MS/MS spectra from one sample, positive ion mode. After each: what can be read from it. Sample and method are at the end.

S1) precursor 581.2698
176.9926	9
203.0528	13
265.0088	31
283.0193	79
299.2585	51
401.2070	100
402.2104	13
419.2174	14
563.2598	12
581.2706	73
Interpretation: Probably LPI 15:0, C24H47O12P, as [M+Na]+. Estimated probability 0.74. It comes off at 413 s.
Peak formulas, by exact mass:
- 176.9926: C3H7NaO5P+
- 203.0528: C6H12NaO6+
- 265.0088: C6H11NaO8P+
- 283.0193: C6H13NaO9P+
- 299.2585: C18H35O3+
- 401.2070: C18H35NaO6P+
- 419.2174: C18H37NaO7P+
- 563.2598: C24H45NaO11P+ (H2O lost)
- 581.2706: precursor

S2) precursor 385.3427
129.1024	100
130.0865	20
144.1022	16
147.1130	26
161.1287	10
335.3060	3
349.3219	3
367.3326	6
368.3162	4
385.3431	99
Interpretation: Likely Lys-C16:0, CCCCCCCCCCCCCCCC(=O)NC(CCCCN)C(=O)O or a close isomer (C22H44N2O3, [M+H]+). Class: Carboxylic acids and derivatives. Estimated probability 0.71. It comes off at 414 s.
Structure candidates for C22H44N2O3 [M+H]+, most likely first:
- Lys-C16:0, CCCCCCCCCCCCCCCC(=O)NC(CCCCN)C(=O)O, p=0.19
- none of these, p=0.81
Peak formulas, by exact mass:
- 129.1024: C6H13N2O+
- 130.0865: C6H12NO2+
- 144.1022: C7H14NO2+
- 147.1130: C6H15N2O2+
- 161.1287: C7H17N2O2+
- 367.3326: C22H43N2O2+ (H2O lost)
- 368.3162: C22H42NO3+ (NH3 lost)
- 385.3431: precursor

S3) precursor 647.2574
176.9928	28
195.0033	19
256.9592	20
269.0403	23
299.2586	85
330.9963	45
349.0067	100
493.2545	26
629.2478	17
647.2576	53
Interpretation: Likely formula C24H50O14P2 ([M+Na]+, ion C24H50NaO14P2+). Estimated probability 0.78. It comes off at 418 s.
Structure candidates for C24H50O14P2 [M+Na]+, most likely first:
- CCC(C)CCCCCCCCCCC(=O)OCC(O)COP(=O)(O)OCC(O)COP(=O)(O)OCC(O)CO (in silico), p=0.07
- CCCCCCCCCCCCCCC(=O)OCC(O)COP(=O)(O)OCC(O)COP(=O)(O)OCC(O)CO (in silico), p=0.03
- none of these, p=0.90
Peak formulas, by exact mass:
- 176.9928: C3H7NaO5P+
- 195.0033: C3H9NaO6P+
- 256.9592: C3H8NaO8P2+
- 269.0403: C6H15NaO8P+
- 299.2586: C18H35O3+
- 629.2478: C24H48NaO13P2+ (H2O lost)
- 647.2576: precursor

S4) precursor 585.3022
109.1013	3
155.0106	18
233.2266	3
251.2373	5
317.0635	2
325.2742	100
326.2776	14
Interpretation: Tentatively the lipid LPI 17:1 (C26H49O12P, [M+H]+). Estimated probability 0.70. It comes off at 429 s.
Peak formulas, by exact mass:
- 155.0106: C3H8O5P+
- 251.2373: C17H31O+
- 325.2742: C20H37O3+

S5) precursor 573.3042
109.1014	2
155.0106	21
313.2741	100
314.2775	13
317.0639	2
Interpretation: Probably LPI 16:0, C25H49O12P, as [M+H]+. Estimated probability 0.89. It comes off at 433 s.
Peak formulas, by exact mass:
- 155.0106: C3H8O5P+
- 313.2741: C19H37O3+

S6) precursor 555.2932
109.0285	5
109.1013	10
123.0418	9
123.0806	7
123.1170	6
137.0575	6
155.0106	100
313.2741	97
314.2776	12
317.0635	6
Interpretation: Tentatively the lipid LPI 16:0 (C25H49O12P, [M+H-H2O]+). This ion alone may not settle the call. Estimated probability 0.53. It comes off at 433 s.
Peak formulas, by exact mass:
- 109.0285: C6H5O2+
- 109.1013: C8H13+
- 123.0806: C8H11O+
- 123.1170: C9H15+
- 155.0106: C3H8O5P+
- 313.2741: C19H37O3+
- 317.0635: C9H18O10P+

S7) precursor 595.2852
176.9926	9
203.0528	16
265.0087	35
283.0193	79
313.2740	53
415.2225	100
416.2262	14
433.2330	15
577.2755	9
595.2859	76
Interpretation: Probably LPI 16:0, C25H49O12P, as [M+Na]+. Estimated probability 0.83. It comes off at 434 s.
Peak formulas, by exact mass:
- 176.9926: C3H7NaO5P+
- 203.0528: C6H12NaO6+
- 265.0087: C6H11NaO8P+
- 283.0193: C6H13NaO9P+
- 313.2740: C19H37O3+
- 415.2225: C19H37NaO6P+
- 433.2330: C19H39NaO7P+
- 577.2755: C25H47NaO11P+ (H2O lost)
- 595.2859: precursor

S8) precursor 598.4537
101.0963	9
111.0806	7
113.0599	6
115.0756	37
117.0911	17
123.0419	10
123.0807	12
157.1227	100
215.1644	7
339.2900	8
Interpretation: Likely formula C30H60O10 ([M+NH4]+, ion C30H64NO10+). Estimated probability 0.83. It comes off at 440 s.
Structure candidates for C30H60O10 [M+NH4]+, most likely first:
- C=CCOCC(C)OCC(C)OCC(C)OCC(C)OCC(C)OCC(C)OCC(C)OCC(C)OCC(C)O (in silico), p=0.09
- C=CCOC(C)COC(C)COC(C)COC(C)COC(C)COC(C)COC(C)COC(C)COC(C)CO (in silico), p=0.06
- none of these, p=0.85
Peak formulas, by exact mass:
- 101.0963: C6H13O+
- 111.0806: C7H11O+
- 113.0599: C6H9O2+
- 115.0756: C6H11O2+
- 117.0911: C6H13O2+
- 123.0807: C8H11O+
- 157.1227: C9H17O2+
- 215.1644: C12H23O3+

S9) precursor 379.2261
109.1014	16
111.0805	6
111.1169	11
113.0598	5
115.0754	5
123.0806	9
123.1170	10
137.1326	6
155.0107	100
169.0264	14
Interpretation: Ion formula probably C18H36O6P+. This ion alone may not settle the call. Estimated probability 0.54. It comes off at 440 s.
Peak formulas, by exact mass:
- 109.1014: C8H13+
- 111.0805: C7H11O+
- 111.1169: C8H15+
- 113.0598: C6H9O2+
- 115.0754: C6H11O2+
- 123.0806: C8H11O+
- 123.1170: C9H15+
- 137.1326: C10H17+
- 155.0107: C3H8O5P+
- 169.0264: C4H10O5P+

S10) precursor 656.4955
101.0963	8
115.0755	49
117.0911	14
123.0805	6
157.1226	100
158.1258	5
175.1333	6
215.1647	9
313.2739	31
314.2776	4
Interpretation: Likely formula C33H66O11 ([M+NH4]+, ion C33H70NO11+). This scan alone may not settle the call. Estimated probability 0.74. It comes off at 450 s.
Structure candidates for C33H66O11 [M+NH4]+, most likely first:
- C=CCOCC(C)OCC(C)OCC(C)OCC(C)OCC(C)OCC(C)OCC(C)OCC(C)OCC(C)OCC(C)O (in silico), p=0.06
- C=CCOC(C)COC(C)COC(C)COC(C)COC(C)COC(C)COC(C)COC(C)COC(C)COC(C)CO (in silico), p=0.05
- C=CCOCCCOCCCOCCCOCCCOCCCOCCCOCCCOCCCOCCCOCC(C)O, p=0.04
- none of these, p=0.85
Peak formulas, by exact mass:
- 101.0963: C6H13O+
- 115.0755: C6H11O2+
- 117.0911: C6H13O2+
- 123.0805: C8H11O+
- 157.1226: C9H17O2+
- 175.1333: C9H19O3+
- 215.1647: C12H23O3+
- 313.2739: C19H37O3+

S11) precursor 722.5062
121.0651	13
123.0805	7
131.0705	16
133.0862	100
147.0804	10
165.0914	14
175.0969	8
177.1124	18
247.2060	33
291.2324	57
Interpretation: [M+NH4]+ of C37H68O12; a weak lead is CCCCCCCCCc1ccc(OCCOCCOCCOCCOCCOCCOCCOCCOCCOCCOCCO)cc1 or something close to it. Estimated probability 0.53. It comes off at 458 s.
Structure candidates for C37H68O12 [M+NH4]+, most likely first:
- CCCCCCCCCc1ccc(OCCOCCOCCOCCOCCOCCOCCOCCOCCOCCOCCO)cc1, p=0.39
- CCCCCCC(C)(C)c1ccc(OCCOCCOCCOCCOCCOCCOCCOCCOCCOCCOCCO)cc1, p=0.05
- CCC(C)CCC(CC)c1ccc(OCCOCCOCCOCCOCCOCCOCCOCCOCCOCCOCCO)cc1, p=0.05
- CCCCCC(C)(CC)c1ccc(OCCOCCOCCOCCOCCOCCOCCOCCOCCOCCOCCO)cc1, p=0.04
- none of these, p=0.47
Peak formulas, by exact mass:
- 121.0651: C8H9O+
- 123.0805: C8H11O+
- 131.0705: C6H11O3+
- 133.0862: C6H13O3+
- 147.0804: C10H11O+
- 165.0914: C10H13O2+
- 175.0969: C8H15O4+
- 177.1124: C8H17O4+
- 247.2060: C17H27O+
- 291.2324: C19H31O2+

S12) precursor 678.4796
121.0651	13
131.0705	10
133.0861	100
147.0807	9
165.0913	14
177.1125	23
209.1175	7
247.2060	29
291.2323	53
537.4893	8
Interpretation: [M+NH4]+ of C35H64O11; a weak lead is CCCCCCCCCc1ccc(OCCOCCOCCOCCOCCOCCOCCOCCOCCOCCO)cc1 or something close to it. Estimated probability 0.52. It comes off at 459 s.
Structure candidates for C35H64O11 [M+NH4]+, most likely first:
- CCCCCCCCCc1ccc(OCCOCCOCCOCCOCCOCCOCCOCCOCCOCCO)cc1, p=0.20
- CCCCCC(C)(CC)c1ccc(OCCOCCOCCOCCOCCOCCOCCOCCOCCOCCO)cc1, p=0.03
- none of these, p=0.77
Peak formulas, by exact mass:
- 121.0651: C8H9O+
- 131.0705: C6H11O3+
- 133.0861: C6H13O3+
- 147.0807: C10H11O+
- 165.0913: C10H13O2+
- 177.1125: C8H17O4+
- 209.1175: C12H17O3+
- 247.2060: C17H27O+
- 291.2323: C19H31O2+
- 537.4893: C34H65O4+

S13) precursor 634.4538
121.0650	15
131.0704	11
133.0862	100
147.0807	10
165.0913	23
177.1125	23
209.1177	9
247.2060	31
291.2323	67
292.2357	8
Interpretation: [M+NH4]+ of C33H60O10; best candidate, uncertain: Nonoxynol-9, CCCCCCCCCc1ccc(OCCOCCOCCOCCOCCOCCOCCOCCOCCO)cc1. Estimated probability 0.65. It comes off at 460 s.
Structure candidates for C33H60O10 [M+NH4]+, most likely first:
- Nonoxynol-9, CCCCCCCCCc1ccc(OCCOCCOCCOCCOCCOCCOCCOCCOCCO)cc1, p=0.65
- CCC(C)CC(C)(CC)c1ccc(OCCOCCOCCOCCOCCOCCOCCOCCOCCO)cc1, p=0.06
- CCC(C)CCC(CC)c1ccc(OCCOCCOCCOCCOCCOCCOCCOCCOCCO)cc1, p=0.05
- CCCCCCC(C)(C)c1ccc(OCCOCCOCCOCCOCCOCCOCCOCCOCCO)cc1, p=0.04
- none of these, p=0.20
Peak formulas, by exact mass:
- 121.0650: C8H9O+
- 131.0704: C6H11O3+
- 133.0862: C6H13O3+
- 147.0807: C10H11O+
- 165.0913: C10H13O2+
- 177.1125: C8H17O4+
- 209.1177: C12H17O3+
- 247.2060: C17H27O+
- 291.2323: C19H31O2+

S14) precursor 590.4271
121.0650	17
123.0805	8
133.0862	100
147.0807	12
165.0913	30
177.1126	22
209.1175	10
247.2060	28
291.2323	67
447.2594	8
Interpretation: [M+NH4]+ of C31H56O9; a weak lead is CCCCCCCCCc1ccc(OCCOCCOCCOCCOCCOCCOCCOCCO)cc1 or something close to it. Estimated probability 0.52. It comes off at 460 s.
Structure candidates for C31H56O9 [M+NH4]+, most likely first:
- CCCCCCCCCc1ccc(OCCOCCOCCOCCOCCOCCOCCOCCO)cc1, p=0.32
- CCCCCCC(C)(C)c1ccc(OCCOCCOCCOCCOCCOCCOCCOCCO)cc1, p=0.06
- CCC(C)CCC(CC)c1ccc(OCCOCCOCCOCCOCCOCCOCCOCCO)cc1, p=0.04
- CCCCC(CCCC)c1ccc(OCCOCCOCCOCCOCCOCCOCCOCCO)cc1, p=0.04
- CCCCCC(C)(CC)c1ccc(OCCOCCOCCOCCOCCOCCOCCOCCO)cc1, p=0.03
- none of these, p=0.51
Peak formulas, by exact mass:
- 121.0650: C8H9O+
- 123.0805: C8H11O+
- 147.0807: C10H11O+
- 165.0913: C10H13O2+
- 209.1175: C12H17O3+
- 247.2060: C17H27O+
- 291.2323: C19H31O2+
- 447.2594: C22H39O9+

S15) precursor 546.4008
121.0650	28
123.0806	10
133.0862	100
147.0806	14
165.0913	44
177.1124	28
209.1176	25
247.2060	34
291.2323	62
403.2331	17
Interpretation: [M+NH4]+ of C29H52O8; a weak lead is CCCCCCCCCc1ccc(OCCOCCOCCOCCOCCOCCOCCO)cc1 or something close to it. Estimated probability 0.51. It comes off at 461 s.
Structure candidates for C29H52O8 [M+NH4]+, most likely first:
- CCCCCCCCCc1ccc(OCCOCCOCCOCCOCCOCCOCCO)cc1, p=0.21
- CCCCCCC(C)(C)c1ccc(OCCOCCOCCOCCOCCOCCOCCO)cc1, p=0.17
- none of these, p=0.62
Peak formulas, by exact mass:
- 121.0650: C8H9O+
- 123.0806: C8H11O+
- 147.0806: C10H11O+
- 165.0913: C10H13O2+
- 209.1176: C12H17O3+
- 247.2060: C17H27O+
- 291.2323: C19H31O2+
- 403.2331: C20H35O8+

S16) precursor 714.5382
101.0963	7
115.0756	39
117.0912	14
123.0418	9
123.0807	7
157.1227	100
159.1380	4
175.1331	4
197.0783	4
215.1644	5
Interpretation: Ion formula probably C36H76NO12+. Estimated probability 0.54. It comes off at 462 s.
Structure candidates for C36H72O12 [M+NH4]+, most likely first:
- C=CCOCC(C)OCC(C)OCC(C)OCC(C)OCC(C)OCC(C)OCC(C)OCC(C)OCC(C)OCC(C)OCC(C)O (in silico), p=0.09
- C=CCOC(C)COC(C)COC(C)COC(C)COC(C)COC(C)COC(C)COC(C)COC(C)COC(C)COC(C)CO (in silico), p=0.04
- none of these, p=0.87
Peak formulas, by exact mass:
- 101.0963: C6H13O+
- 115.0756: C6H11O2+
- 117.0912: C6H13O2+
- 123.0807: C8H11O+
- 157.1227: C9H17O2+
- 159.1380: C9H19O2+
- 175.1331: C9H19O3+
- 215.1644: C12H23O3+

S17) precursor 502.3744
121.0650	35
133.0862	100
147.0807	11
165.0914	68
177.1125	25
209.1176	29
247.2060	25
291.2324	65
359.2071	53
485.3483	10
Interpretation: [M+NH4]+ of C27H48O7; a weak lead is CCCCCCCCCc1ccc(OCCOCCOCCOCCOCCOCCO)cc1 or something close to it. Estimated probability 0.51. It comes off at 463 s.
Structure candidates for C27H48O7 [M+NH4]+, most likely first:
- CCCCCCCCCc1ccc(OCCOCCOCCOCCOCCOCCO)cc1, p=0.37
- CCCCCCC(C)(C)c1ccc(OCCOCCOCCOCCOCCOCCO)cc1, p=0.29
- CCC(C)CCC(CC)c1ccc(OCCOCCOCCOCCOCCOCCO)cc1, p=0.04
- none of these, p=0.30
Peak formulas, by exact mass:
- 121.0650: C8H9O+
- 147.0807: C10H11O+
- 165.0914: C10H13O2+
- 209.1176: C12H17O3+
- 247.2060: C17H27O+
- 359.2071: C18H31O7+
- 485.3483: C27H49O7+ (NH3 lost)

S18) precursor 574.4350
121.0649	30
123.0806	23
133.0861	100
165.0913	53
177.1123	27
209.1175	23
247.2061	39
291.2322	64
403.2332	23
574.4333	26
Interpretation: Small ions: 133.0861 C6H13O3+, 123.0806 C8H11O+, 121.0649 C8H9O+. Often a marker: 133.0861 (polyethylene glycol unit); isomers are possible. It comes off at 463 s.

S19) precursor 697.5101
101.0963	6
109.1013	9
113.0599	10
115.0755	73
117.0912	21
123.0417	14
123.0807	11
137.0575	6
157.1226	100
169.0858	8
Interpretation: Small ions: 157.1226 C9H17O2+, 123.0807 C8H11O+, 117.0912 C6H13O2+, 115.0755 C6H11O2+, 113.0599 C6H9O2+, 109.1013 C8H13+, 101.0963 C6H13O+. It comes off at 464 s.

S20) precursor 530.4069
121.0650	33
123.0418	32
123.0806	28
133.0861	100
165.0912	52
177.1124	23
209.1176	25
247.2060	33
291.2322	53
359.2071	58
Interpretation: Small ions: 133.0861 C6H13O3+, 123.0806 C8H11O+, 121.0650 C8H9O+. Often a marker: 133.0861 (polyethylene glycol unit); isomers are possible. Candidate ion formulas, none certain: C29H56NO7+, score 0.20. It comes off at 464 s.

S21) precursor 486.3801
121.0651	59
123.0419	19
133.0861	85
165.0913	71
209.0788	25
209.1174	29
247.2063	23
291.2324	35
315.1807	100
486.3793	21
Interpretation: Ion formula probably C27H52NO6+. Estimated probability 0.51. It comes off at 464 s.
Peak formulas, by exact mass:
- 121.0651: C8H9O+
- 165.0913: C10H13O2+
- 209.1174: C12H17O3+
- 247.2063: C17H27O+
- 315.1807: C16H27O6+
- 486.3793: precursor

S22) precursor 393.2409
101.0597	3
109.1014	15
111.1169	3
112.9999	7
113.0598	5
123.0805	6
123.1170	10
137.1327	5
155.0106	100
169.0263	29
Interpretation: Small ions: 137.1327 C10H17+, 123.1170 C9H15+, 123.0805 C8H11O+, 109.1014 C8H13+. Candidate ion formulas, none certain: C19H38O6P+, score 0.43. It comes off at 466 s.

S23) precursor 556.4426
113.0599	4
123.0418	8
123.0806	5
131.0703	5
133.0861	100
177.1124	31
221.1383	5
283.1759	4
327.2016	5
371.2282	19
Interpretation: [M+NH4]+ of C28H58O9; a weak lead is Octaethylene glycol monododecyl ether, CCCCCCCCCCCCOCCOCCOCCOCCOCCOCCOCCOCCO or something close to it. Estimated probability 0.66. It comes off at 466 s.
Structure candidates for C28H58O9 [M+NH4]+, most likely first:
- Octaethylene glycol monododecyl ether, CCCCCCCCCCCCOCCOCCOCCOCCOCCOCCOCCOCCO, p=0.66
- none of these, p=0.34
Peak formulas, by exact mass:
- 113.0599: C6H9O2+
- 123.0806: C8H11O+
- 131.0703: C6H11O3+
- 133.0861: C6H13O3+
- 177.1124: C8H17O4+
- 221.1383: C10H21O5+
- 327.2016: C14H31O8+
- 371.2282: C16H35O9+

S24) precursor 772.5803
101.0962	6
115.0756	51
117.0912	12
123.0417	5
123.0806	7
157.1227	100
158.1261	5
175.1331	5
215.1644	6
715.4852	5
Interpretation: Ion formula probably C39H82NO13+. Estimated probability 0.53. It comes off at 473 s.
Structure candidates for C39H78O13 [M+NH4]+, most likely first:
- C=CCOCC(C)OCC(C)OCC(C)OCC(C)OCC(C)OCC(C)OCC(C)OCC(C)OCC(C)OCC(C)OCC(C)OCC(C)O (in silico), p=0.09
- C=CCOC(C)COC(C)COC(C)COC(C)COC(C)COC(C)COC(C)COC(C)COC(C)COC(C)COC(C)COC(C)CO (in silico), p=0.04
- none of these, p=0.87
Peak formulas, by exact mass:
- 101.0962: C6H13O+
- 115.0756: C6H11O2+
- 117.0912: C6H13O2+
- 123.0806: C8H11O+
- 157.1227: C9H17O2+
- 175.1331: C9H19O3+
- 215.1644: C12H23O3+

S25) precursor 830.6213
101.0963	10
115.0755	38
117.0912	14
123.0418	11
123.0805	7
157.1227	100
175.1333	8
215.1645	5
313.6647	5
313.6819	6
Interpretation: Ion formula probably C42H88NO14+. Estimated probability 0.65. It comes off at 482 s.
Structure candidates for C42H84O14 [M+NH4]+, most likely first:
- C=CCOC(C)COC(C)COC(C)COC(C)COC(C)COC(C)COC(C)COC(C)COC(C)COC(C)COC(C)COC(C)COC(C)CO (in silico), p=0.06
- C=CCOCC(C)OCC(C)OCC(C)OCC(C)OCC(C)OCC(C)OCC(C)OCC(C)OCC(C)OCC(C)OCC(C)OCC(C)OCC(C)O (in silico), p=0.06
- none of these, p=0.88
Peak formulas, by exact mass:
- 101.0963: C6H13O+
- 115.0755: C6H11O2+
- 117.0912: C6H13O2+
- 123.0805: C8H11O+
- 157.1227: C9H17O2+
- 175.1333: C9H19O3+
- 215.1645: C12H23O3+

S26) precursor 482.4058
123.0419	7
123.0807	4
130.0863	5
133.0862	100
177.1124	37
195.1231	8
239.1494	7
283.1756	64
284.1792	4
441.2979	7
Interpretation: Likely formula C25H52O7 ([M+NH4]+, ion C25H56NO7+). Class: Organooxygen compounds. Estimated probability 0.89. It comes off at 483 s.
Structure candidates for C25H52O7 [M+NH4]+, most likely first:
- CCCCCCCCCCCCCOCCOCCOCCOCCOCCOCCO, p=0.24
- CCCCCCCCCCCC(C)OCCOCCOCCOCCOCCOCCO (in silico), p=0.08
- none of these, p=0.68
Peak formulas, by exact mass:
- 123.0807: C8H11O+
- 195.1231: C8H19O5+
- 239.1494: C10H23O6+
- 283.1756: C12H27O7+

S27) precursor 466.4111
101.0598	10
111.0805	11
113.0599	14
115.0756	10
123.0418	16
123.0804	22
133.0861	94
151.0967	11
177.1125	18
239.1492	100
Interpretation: Ion formula probably C25H56NO6+. Estimated probability 0.57. It comes off at 484 s.
Structure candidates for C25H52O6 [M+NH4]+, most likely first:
- CCCCCCCCCCCCCCCOCCOCCOCCOCCOCCO, p=0.22
- CCCCCCCCCCCCCC(C)OCCOCCOCCOCCOCCO (in silico), p=0.03
- none of these, p=0.75
Peak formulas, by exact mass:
- 101.0598: C5H9O2+
- 111.0805: C7H11O+
- 113.0599: C6H9O2+
- 115.0756: C6H11O2+
- 123.0804: C8H11O+
- 151.0967: C6H15O4+
- 239.1492: C10H23O6+

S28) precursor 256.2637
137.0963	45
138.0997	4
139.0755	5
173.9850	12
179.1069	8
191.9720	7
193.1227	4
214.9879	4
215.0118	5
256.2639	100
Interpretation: Candidate ion formulas, none certain: C16H34NO+, score 0.13. It comes off at 485 s.

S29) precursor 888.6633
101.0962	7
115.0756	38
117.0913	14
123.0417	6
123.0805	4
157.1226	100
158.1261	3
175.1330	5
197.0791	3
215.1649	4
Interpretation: Ion formula probably C45H94NO15+. Estimated probability 0.55. It comes off at 492 s.
Peak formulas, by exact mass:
- 101.0962: C6H13O+
- 115.0756: C6H11O2+
- 117.0913: C6H13O2+
- 157.1226: C9H17O2+
- 175.1330: C9H19O3+

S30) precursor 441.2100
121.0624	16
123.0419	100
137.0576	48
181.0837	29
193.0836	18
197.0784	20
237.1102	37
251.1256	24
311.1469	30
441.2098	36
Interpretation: Likely formula C20H34O9 ([M+Na]+, ion C20H34NaO9+). Estimated probability 0.86. It comes off at 494 s.
Peak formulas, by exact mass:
- 121.0624: C6H10NaO+
- 123.0419: C5H8NaO2+
- 137.0576: C6H10NaO2+
- 181.0837: C8H14NaO3+
- 193.0836: C9H14NaO3+
- 197.0784: C8H14NaO4+
- 237.1102: C11H18NaO4+
- 251.1256: C12H20NaO4+
- 311.1469: C14H24NaO6+
- 441.2098: precursor

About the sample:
Sample origin: Streptomyces sp.
Acquired on: Q Exactive
Run details: material: culture extract; medium: ISP-2 agar; extract: methanol; method: C18 reversed phase, positive mode DDA, Q Exactive; time: 14 days
Project: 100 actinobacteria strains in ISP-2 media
